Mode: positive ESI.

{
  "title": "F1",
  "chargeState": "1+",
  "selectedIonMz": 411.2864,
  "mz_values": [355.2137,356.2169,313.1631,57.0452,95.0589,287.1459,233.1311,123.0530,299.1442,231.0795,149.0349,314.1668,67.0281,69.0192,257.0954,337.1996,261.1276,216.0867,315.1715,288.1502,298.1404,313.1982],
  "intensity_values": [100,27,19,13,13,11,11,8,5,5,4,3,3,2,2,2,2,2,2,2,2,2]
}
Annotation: Best ion formula, uncertain: C27H39O3+. This scan alone may not settle the call. Some main peaks are unassigned, so the spectrum may be mixed. RT = 10.8 min

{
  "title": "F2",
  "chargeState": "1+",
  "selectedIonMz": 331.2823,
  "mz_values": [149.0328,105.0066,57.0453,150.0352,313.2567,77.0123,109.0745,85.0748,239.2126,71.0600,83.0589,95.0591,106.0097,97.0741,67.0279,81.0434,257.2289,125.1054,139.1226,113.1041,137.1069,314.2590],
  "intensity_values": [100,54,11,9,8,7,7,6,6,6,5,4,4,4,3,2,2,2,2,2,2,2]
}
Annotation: The ion is C19H39O4+. This scan alone may not settle the call. Some main peaks are unassigned, so the spectrum may be mixed. RT = 10.1 min

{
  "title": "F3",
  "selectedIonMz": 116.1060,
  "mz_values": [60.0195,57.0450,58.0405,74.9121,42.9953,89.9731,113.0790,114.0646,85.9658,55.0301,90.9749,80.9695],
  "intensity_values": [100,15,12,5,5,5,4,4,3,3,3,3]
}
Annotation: The ion is C6H14NO+. This scan alone may not settle the call. Some main peaks are unassigned, so the spectrum may be mixed. RT = 11.3 min

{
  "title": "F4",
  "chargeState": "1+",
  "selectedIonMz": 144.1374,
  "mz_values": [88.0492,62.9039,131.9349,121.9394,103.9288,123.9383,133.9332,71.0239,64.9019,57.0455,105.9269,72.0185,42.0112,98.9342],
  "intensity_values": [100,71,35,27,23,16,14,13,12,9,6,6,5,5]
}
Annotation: Best ion formula, uncertain: C8H18NO+. Some main peaks are unassigned, so the spectrum may be mixed. RT = 11.2 min

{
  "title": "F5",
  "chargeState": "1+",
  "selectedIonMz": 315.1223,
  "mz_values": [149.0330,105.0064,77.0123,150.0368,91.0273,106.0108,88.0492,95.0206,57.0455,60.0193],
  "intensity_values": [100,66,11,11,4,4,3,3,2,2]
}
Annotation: Best ion formula, uncertain: C18H19O5+. This scan alone may not settle the call. Some main peaks are unassigned, so the spectrum may be mixed. RT = 10.8 min

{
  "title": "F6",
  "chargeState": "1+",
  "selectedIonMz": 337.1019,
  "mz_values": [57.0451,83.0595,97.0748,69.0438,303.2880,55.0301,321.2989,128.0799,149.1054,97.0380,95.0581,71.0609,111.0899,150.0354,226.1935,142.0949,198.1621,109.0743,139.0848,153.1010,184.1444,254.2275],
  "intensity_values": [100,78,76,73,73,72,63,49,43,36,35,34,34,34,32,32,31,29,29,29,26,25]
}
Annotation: Best ion formula, uncertain: C18H18NaO5+. This ion alone may not settle the call. RT = 11.2 min

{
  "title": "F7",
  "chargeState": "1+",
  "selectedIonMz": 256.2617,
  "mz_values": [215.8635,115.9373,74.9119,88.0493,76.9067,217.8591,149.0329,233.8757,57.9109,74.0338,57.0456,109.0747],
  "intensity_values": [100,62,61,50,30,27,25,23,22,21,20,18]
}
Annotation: Best ion formula, uncertain: C16H34NO+. RT = 9.8 min

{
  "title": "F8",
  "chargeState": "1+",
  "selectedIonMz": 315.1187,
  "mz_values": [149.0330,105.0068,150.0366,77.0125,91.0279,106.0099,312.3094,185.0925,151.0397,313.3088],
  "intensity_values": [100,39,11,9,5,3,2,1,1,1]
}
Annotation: Best ion formula, uncertain: C18H19O5+. This scan alone may not settle the call. Some main peaks are unassigned, so the spectrum may be mixed. RT = 11.3 min

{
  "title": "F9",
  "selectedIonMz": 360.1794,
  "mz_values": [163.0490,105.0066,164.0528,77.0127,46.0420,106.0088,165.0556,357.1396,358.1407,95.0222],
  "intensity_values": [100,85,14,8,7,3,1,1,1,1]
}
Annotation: Best ion formula, uncertain: C20H26NO5+. This scan alone may not settle the call. RT = 11.7 min

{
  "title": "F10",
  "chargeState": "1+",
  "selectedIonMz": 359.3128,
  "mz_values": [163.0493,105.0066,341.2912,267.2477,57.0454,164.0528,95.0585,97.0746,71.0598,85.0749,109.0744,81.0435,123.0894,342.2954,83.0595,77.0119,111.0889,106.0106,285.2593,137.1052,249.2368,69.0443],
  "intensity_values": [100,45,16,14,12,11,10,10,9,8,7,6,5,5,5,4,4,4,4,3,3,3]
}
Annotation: The ion is C21H43O4+. This scan alone may not settle the call. Some main peaks are unassigned, so the spectrum may be mixed. RT = 10.8 min

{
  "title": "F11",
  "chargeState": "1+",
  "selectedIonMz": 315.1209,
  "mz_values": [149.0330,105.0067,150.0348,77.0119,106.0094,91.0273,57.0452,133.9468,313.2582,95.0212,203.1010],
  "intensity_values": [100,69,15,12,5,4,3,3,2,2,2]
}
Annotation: The ion is C18H19O5+. This scan alone may not settle the call. Some main peaks are unassigned, so the spectrum may be mixed. RT = 10.2 min

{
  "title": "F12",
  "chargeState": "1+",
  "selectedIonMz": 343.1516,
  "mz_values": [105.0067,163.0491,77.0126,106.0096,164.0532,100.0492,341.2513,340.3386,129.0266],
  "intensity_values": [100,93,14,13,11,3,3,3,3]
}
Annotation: The ion is C20H23O5+. This scan alone may not settle the call. Some main peaks are unassigned, so the spectrum may be mixed. RT = 11.1 min

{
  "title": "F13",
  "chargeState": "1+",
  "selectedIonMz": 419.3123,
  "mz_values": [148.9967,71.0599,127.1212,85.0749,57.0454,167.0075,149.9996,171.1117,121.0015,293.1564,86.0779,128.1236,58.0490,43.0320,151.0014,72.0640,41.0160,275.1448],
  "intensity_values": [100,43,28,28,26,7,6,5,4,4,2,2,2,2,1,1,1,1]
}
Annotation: The ion is C26H43O4+. This scan alone may not settle the call. Some main peaks are unassigned, so the spectrum may be mixed. RT = 11.4 min

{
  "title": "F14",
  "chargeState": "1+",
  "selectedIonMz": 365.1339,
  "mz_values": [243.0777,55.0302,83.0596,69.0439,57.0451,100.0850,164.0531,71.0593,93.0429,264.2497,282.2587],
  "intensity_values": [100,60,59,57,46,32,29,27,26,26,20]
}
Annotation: Unknown. RT = 11.1 min

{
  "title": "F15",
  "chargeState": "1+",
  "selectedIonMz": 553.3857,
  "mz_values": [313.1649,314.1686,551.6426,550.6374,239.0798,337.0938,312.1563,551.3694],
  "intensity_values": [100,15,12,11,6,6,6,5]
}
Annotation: Best ion formula, uncertain: C30H58NaO5S+. This scan alone may not settle the call. RT = 11.8 min

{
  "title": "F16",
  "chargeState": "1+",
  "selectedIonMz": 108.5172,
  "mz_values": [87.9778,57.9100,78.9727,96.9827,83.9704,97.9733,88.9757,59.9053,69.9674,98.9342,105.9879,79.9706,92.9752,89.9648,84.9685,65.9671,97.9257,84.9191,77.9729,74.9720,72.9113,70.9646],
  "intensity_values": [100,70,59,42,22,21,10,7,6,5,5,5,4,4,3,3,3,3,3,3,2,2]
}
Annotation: Likely inorganic or metal-containing ion. Confidence 0.80. RT = 9.2 min

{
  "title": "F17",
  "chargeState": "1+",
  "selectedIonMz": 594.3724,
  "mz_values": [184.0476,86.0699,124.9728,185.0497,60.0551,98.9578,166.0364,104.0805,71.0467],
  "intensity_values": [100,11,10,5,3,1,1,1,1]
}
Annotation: The ion is C29H57NO9P+. This scan alone may not settle the call. Some main peaks are unassigned, so the spectrum may be mixed. RT = 9.1 min

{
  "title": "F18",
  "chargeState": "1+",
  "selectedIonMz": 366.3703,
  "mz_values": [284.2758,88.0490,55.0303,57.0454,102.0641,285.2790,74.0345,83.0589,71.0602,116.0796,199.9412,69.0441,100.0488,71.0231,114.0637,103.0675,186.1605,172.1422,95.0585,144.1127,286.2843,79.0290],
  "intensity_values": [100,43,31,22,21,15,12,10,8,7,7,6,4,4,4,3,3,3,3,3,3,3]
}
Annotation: No confident match or formula. RT = 11.5 min

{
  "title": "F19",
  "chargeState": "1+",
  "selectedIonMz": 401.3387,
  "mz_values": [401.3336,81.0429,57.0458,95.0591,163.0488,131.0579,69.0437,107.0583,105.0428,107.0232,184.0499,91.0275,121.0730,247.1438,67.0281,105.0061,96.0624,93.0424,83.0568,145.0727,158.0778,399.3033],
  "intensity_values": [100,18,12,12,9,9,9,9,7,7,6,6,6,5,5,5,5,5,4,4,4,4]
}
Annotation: Unassigned. RT = 11.0 min

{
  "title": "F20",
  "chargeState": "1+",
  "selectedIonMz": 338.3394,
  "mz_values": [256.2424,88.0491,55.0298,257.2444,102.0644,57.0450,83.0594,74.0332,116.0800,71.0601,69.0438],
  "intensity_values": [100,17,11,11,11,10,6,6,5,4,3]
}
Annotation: Best ion formula, uncertain: C22H44NO+. This scan alone may not settle the call. RT = 11.0 min

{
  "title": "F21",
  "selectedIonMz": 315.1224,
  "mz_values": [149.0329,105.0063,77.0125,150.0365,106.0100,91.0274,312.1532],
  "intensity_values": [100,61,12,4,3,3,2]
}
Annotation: Best ion formula, uncertain: C18H19O5+. This scan alone may not settle the call. Some main peaks are unassigned, so the spectrum may be mixed. RT = 9.7 min

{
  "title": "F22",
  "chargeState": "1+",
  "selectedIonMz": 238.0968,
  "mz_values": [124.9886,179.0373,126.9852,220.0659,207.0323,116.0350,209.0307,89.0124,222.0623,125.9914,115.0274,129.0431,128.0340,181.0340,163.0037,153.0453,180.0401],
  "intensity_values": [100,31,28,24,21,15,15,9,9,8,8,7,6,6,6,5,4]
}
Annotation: Best ion formula, uncertain: C13H17ClNO+. This scan alone may not settle the call. Some main peaks are unassigned, so the spectrum may be mixed. RT = 11.8 min

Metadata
Organism or sample type: Mus musculus
Acquired on: impact II
Preparation in this study: 10 mg tissue extracted with acetonitrile:methanol:water 2:2:1, dried, resuspended in acetonitrile-water 1:1; RP C18 UHPLC (BEH C18) on Bruker Impact II QTOF, positive mode.
Sample metadata: method: reversed-phase C18, positive mode, Impact II QTOF
Data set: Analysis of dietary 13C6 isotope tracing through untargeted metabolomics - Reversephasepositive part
